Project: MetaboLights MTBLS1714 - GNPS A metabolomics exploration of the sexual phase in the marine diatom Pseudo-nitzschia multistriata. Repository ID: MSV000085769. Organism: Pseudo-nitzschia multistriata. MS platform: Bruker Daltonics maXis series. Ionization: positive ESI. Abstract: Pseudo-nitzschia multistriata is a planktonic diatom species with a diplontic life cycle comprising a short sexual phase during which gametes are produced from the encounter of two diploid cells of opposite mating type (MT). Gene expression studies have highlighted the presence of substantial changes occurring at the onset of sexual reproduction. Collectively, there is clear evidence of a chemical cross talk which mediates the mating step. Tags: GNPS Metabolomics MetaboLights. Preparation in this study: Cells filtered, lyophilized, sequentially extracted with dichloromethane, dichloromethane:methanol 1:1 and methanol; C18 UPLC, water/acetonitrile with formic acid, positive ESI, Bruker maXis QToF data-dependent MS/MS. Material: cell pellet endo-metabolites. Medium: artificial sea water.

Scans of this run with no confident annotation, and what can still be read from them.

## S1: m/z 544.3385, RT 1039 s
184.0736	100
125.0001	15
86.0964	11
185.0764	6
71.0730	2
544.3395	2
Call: Tentatively the lipid LPC 20:4 (C28H50NO7P, [M+H]+). Confidence 0.53.

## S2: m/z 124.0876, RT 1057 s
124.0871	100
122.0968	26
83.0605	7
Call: Tentative composition C6H10N3+.

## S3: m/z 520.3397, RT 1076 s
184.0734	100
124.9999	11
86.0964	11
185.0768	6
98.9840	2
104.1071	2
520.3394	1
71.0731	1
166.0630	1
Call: Likely the lipid LPC 18:2 (C26H50NO7P, [M+H]+). Confidence 0.84.

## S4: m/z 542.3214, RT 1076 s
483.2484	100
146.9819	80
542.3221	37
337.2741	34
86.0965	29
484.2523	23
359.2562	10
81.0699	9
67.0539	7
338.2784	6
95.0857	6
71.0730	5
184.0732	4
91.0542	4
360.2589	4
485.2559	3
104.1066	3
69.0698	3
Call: Losses from the precursor: C3H9N to 483.2484. Likely formula C26H50NO7P ([M+Na]+, ion C26H50NNaO7P+). Likely class: Glycerophospholipids. Confidence 0.96.

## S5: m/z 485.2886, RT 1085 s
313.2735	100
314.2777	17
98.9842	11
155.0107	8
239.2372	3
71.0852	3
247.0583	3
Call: Likely the lipid LPG 16:0 (C22H45O9P, [M+H]+). Confidence 0.89.

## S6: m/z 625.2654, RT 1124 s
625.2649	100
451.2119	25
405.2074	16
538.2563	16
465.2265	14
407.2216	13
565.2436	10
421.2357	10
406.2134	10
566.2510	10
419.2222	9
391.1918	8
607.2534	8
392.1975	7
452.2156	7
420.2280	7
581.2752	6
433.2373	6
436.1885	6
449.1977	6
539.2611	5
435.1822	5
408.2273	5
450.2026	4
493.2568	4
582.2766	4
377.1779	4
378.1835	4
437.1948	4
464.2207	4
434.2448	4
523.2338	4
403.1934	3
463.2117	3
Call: Losses from the precursor: H2O to 607.2534, CO2 to 581.2752, C2H4O2 to 565.2436, C6H10O5 to 463.2117. Ranked ion formulas (unconfirmed): C35H37N4O7+ (score 0.10, explains 100%). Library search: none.

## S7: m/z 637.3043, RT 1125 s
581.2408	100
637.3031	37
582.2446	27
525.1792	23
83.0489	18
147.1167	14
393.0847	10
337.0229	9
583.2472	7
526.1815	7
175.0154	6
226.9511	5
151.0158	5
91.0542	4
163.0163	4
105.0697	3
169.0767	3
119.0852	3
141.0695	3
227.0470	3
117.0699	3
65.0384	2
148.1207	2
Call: Losses from the precursor: C4H8 to 581.2408. Tentative composition C33H51O8P2+. Confidence 0.70.
Possible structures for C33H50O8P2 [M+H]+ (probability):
CC(C)(C)c1ccc(OP2(=O)OCC3(CO2)COP(=O)(Oc2ccc(C(C)(C)C)cc2C(C)(C)C)OC3)c(C(C)(C)C)c1 48%
none of these 52%

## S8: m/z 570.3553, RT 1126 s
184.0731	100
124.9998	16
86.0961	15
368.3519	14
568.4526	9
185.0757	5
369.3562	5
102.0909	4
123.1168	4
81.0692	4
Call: The ion is C30H53NO7P+. Likely class: Glycerophospholipids. Confidence 1.00.

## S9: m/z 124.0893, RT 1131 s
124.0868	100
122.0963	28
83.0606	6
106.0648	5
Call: Likely formula C6H9N3 ([M+H]+, ion C6H10N3+).

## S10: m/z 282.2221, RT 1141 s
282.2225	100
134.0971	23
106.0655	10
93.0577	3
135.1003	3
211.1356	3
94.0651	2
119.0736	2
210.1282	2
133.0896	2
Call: [M+H]+ of C20H27N; best candidate, uncertain: N-phenyl-4-(2,4,4-trimethylpentan-2-yl)aniline, CC(C)(C)CC(C)(C)c1ccc(Nc2ccccc2)cc1. Likely class: Benzene and substituted derivatives. Confidence 0.55.
Possible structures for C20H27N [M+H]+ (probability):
N-phenyl-4-(2,4,4-trimethylpentan-2-yl)aniline, CC(C)(C)CC(C)(C)c1ccc(Nc2ccccc2)cc1 55%
DBDPA, CC(C)(C)c1ccc(Nc2ccc(C(C)(C)C)cc2)cc1 10%
4-(2-methylheptan-2-yl)-N-phenylaniline, CCCCCC(C)(C)c1ccc(Nc2ccccc2)cc1 6%
none of these 29%

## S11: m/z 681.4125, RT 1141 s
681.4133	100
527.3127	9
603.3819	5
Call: [M+Na]+ of C42H58O6; best candidate, uncertain: Fucoxanthin, CC(=O)OC1CC(C)(C)C(=C=CC(C)=CC=CC(C)=CC=CC=C(C)C=CC=C(C)C(=O)CC23OC2(C)CC(O)CC3(C)C)C(C)(O)C1. A better scan would help confirm this. Confidence 0.64.
Possible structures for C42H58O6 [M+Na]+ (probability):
Fucoxanthin, CC(=O)OC1CC(C)(C)C(=C=CC(C)=CC=CC(C)=CC=CC=C(C)C=CC=C(C)C(=O)CC23OC2(C)CC(O)CC3(C)C)C(C)(O)C1 64%
CC(=O)OC1CC(C)(C)C(=CCC(C)=CC=CC(C)=CC=CC=C(C)C=CC=C(C)C(=O)CC23OC2(C)CC(O)C2CC23C)C(C)(O)C1 4%
CC(=O)OC1CC(O)C(=C=C(C)C(C)=CC=CC(C)=CC=CC=C(C)C=CC=C(C)C(=O)CC23OC2(C)CC(O)CC3(C)C)C(C)(C)C1 4%
CC(=O)OC1CC(C)(C)C(=CCC(C)=CC=CC(C)=CC=CC=C(C)C=CC=C(C)C(=O)CC23OC2(C)CC(O)CC32CC2)C(C)(O)C1 3%
CC(=O)OC1CC(C)(C)C2(C=CC(C)=CC=CC(C)=CC=CC=C(C)C=CC=C(C)C(=O)CC34OC3(C)CC(O)CC4(C)C)OC2(C)C1 3%
none of these 22%

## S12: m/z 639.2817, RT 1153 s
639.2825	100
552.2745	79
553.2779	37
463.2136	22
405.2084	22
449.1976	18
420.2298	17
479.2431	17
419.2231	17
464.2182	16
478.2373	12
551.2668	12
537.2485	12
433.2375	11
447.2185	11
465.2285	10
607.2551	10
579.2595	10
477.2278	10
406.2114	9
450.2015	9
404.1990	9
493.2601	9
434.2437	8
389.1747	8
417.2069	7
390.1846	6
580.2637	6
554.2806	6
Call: Losses from the precursor: CH4O to 607.2551, C2H4O2 to 579.2595, C6H10O5 to 477.2278. Ranked ion formulas (unconfirmed): C35H43O11+ (score 0.36, explains 92%). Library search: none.

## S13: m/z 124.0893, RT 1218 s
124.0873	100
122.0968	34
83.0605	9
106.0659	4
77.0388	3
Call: Likely formula C6H9N3 ([M+H]+, ion C6H10N3+).

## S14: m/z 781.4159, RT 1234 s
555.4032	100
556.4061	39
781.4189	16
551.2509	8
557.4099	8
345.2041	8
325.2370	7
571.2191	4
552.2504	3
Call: Tentative composition C44H61O12+. Another ion of the same compound would help confirm this. Confidence 0.59.

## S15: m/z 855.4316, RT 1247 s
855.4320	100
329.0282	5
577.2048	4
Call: Tentative composition C48H64NaO12+. A better scan would help confirm this. Confidence 0.88.

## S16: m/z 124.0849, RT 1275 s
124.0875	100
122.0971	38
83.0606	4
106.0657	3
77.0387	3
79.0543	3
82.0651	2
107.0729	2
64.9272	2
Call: Fragments with one fitting formula: 82.0651 C5H8N+. No confident formula. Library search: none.
